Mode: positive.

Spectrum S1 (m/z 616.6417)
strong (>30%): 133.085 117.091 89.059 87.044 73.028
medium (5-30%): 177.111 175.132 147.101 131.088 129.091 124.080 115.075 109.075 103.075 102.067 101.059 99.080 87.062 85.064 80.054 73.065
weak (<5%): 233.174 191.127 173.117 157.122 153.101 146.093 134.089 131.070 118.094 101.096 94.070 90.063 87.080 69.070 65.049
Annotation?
By mass alone: 133.085 C6H13O3+, 117.091 C6H13O2+, 115.075 C6H11O2+, 103.075 C5H11O2+, 101.059 C5H9O2+, 89.059 C4H9O2+, 87.044 C4H7O2+, 73.028 C3H5O2+. No confident formula. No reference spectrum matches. tR 1768 s.

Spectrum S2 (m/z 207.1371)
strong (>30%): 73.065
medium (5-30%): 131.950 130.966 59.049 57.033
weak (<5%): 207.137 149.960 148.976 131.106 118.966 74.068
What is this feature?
Assigned ions: 73.065 C4H9O+, 59.049 C3H7O+, 57.033 C3H5O+. Best ion formula, uncertain: C13H19O2+. (p = 0.84). tR 1773 s.

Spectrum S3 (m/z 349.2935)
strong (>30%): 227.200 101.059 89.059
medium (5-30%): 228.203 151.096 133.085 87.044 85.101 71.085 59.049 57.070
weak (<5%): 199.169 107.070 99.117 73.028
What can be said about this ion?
Best ion formula, uncertain: C19H41O5+. Class: Organooxygen compounds. (p = 0.84). tR 1762 s.

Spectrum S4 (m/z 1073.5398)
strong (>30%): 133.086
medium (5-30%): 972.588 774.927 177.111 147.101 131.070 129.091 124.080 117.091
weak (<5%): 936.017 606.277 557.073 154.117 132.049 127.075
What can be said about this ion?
By mass alone: 147.101 C7H15O3+, 133.086 C6H13O3+, 131.070 C6H11O3+, 129.091 C7H13O2+, 117.091 C6H13O2+. No confident formula. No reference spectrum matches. tR 1772 s.

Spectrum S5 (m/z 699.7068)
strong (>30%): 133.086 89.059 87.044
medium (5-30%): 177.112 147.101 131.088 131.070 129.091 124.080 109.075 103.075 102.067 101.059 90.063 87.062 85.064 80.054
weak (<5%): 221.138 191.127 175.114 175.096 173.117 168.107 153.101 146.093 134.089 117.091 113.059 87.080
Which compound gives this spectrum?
By mass alone: 147.101 C7H15O3+, 133.086 C6H13O3+, 129.091 C7H13O2+, 103.075 C5H11O2+, 101.059 C5H9O2+, 89.059 C4H9O2+, 87.044 C4H7O2+, 85.064 C5H9O+. No confident formula. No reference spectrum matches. tR 1762 s.

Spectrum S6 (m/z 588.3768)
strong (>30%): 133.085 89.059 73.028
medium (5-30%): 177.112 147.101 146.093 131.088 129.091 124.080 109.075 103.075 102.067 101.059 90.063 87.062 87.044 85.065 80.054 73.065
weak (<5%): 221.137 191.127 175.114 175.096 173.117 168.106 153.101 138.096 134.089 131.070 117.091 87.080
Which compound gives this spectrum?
By mass alone: 147.101 C7H15O3+, 133.085 C6H13O3+, 129.091 C7H13O2+, 103.075 C5H11O2+, 101.059 C5H9O2+, 89.059 C4H9O2+, 87.044 C4H7O2+, 73.028 C3H5O2+. No confident formula. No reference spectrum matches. tR 1773 s.

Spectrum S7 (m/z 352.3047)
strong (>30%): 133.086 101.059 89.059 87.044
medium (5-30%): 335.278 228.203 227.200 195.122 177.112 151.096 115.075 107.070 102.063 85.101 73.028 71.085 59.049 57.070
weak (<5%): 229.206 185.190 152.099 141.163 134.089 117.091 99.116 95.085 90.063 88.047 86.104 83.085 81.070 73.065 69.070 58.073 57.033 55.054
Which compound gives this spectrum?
Mass differences fit NH3 to 335.278. Tentatively 2-[2-[2-(2-decoxyethoxy)ethoxy]ethoxy]ethanol, CCCCCCCCCCOCCOCCOCCOCCO or a related isomer (C18H38O5, [M+NH4]+). Class: Organooxygen compounds. (p = 0.51). tR 1770 s.

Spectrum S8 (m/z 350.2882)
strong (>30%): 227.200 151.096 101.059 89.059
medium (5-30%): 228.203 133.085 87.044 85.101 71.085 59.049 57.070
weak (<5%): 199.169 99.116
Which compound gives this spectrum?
Assigned ions: 151.096 C6H15O4+, 101.059 C5H9O2+, 87.044 C4H7O2+, 57.070 C4H9+. C18H40NO5+; most likely C18H36O5 as [M+NH4]+. No structure assigned. (p = 0.91). tR 1763 s.
Ranked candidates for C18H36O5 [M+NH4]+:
2-[2-(2-hydroxyethoxy)ethoxy]ethyl dodecanoate, CCCCCCCCCCCC(=O)OCCOCCOCCO: 0.23
none of these: 0.77

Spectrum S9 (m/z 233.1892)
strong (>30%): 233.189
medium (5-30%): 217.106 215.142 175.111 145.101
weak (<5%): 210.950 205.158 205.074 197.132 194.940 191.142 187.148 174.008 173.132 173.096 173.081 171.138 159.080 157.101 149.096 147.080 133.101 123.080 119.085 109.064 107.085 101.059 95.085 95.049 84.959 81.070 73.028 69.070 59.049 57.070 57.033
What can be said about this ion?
Mass differences fit C2H4 to 205.158, C3H6 to 191.142, C2H6O to 187.148. Best ion formula, uncertain: C16H25O+. A better scan would help confirm this. (p = 0.86). tR 1759 s.

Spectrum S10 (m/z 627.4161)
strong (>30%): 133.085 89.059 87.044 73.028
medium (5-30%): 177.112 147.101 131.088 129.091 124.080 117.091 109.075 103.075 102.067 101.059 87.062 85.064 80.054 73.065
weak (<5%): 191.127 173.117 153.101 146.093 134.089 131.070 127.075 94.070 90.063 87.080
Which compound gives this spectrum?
By mass alone: 133.085 C6H13O3+, 129.091 C7H13O2+, 103.075 C5H11O2+, 101.059 C5H9O2+, 89.059 C4H9O2+, 87.044 C4H7O2+, 85.064 C5H9O+, 73.028 C3H5O2+. No confident formula. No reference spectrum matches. tR 1760 s.

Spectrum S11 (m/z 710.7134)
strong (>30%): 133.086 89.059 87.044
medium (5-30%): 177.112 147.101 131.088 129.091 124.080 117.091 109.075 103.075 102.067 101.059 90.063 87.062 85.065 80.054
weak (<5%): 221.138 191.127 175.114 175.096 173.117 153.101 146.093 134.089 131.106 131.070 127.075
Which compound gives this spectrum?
By mass alone: 147.101 C7H15O3+, 133.086 C6H13O3+, 129.091 C7H13O2+, 103.075 C5H11O2+, 101.059 C5H9O2+, 89.059 C4H9O2+, 87.044 C4H7O2+, 85.065 C5H9O+. No confident formula. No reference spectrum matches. tR 1765 s.

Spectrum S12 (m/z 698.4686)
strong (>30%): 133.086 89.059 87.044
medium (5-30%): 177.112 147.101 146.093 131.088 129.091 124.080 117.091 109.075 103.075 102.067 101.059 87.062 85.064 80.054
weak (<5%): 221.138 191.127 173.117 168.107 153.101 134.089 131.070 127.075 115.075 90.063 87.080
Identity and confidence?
By mass alone: 147.101 C7H15O3+, 133.086 C6H13O3+, 129.091 C7H13O2+, 103.075 C5H11O2+, 101.059 C5H9O2+, 89.059 C4H9O2+, 87.044 C4H7O2+, 85.064 C5H9O+. No confident formula. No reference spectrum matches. tR 1761 s.

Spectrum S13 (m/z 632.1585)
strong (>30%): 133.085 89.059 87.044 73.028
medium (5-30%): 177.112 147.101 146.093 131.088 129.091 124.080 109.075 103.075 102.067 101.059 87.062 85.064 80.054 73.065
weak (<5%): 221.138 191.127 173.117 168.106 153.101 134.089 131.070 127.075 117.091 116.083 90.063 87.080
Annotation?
Formula candidates: C29H30NO15+ (77% of fragment height). Under C29H30NO15+: fragments: 133.085 C6H13O3+, 89.059 C4H9O2+. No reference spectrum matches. tR 1770 s.

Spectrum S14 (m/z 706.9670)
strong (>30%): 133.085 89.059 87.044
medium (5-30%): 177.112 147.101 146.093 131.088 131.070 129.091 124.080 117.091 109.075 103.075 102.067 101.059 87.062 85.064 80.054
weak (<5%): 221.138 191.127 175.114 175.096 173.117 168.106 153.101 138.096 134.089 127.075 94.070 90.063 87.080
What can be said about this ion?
By mass alone: 147.101 C7H15O3+, 133.085 C6H13O3+, 129.091 C7H13O2+, 103.075 C5H11O2+, 101.059 C5H9O2+, 89.059 C4H9O2+, 87.044 C4H7O2+, 85.064 C5H9O+. No confident formula. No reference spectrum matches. tR 1767 s.

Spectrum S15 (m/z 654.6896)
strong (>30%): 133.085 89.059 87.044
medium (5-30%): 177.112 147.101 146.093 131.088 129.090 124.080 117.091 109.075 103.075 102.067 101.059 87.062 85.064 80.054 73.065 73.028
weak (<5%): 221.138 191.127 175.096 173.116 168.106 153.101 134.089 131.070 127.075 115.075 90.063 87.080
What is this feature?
By mass alone: 133.085 C6H13O3+, 129.090 C7H13O2+, 101.059 C5H9O2+, 89.059 C4H9O2+, 87.044 C4H7O2+, 85.064 C5H9O+, 73.065 C4H9O+, 73.028 C3H5O2+. No confident formula. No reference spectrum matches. tR 1761 s.

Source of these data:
Source: Archangium primigenium
MS platform: Orbitrap Fusion
This injection: method: Orbitrap Fusion
Project: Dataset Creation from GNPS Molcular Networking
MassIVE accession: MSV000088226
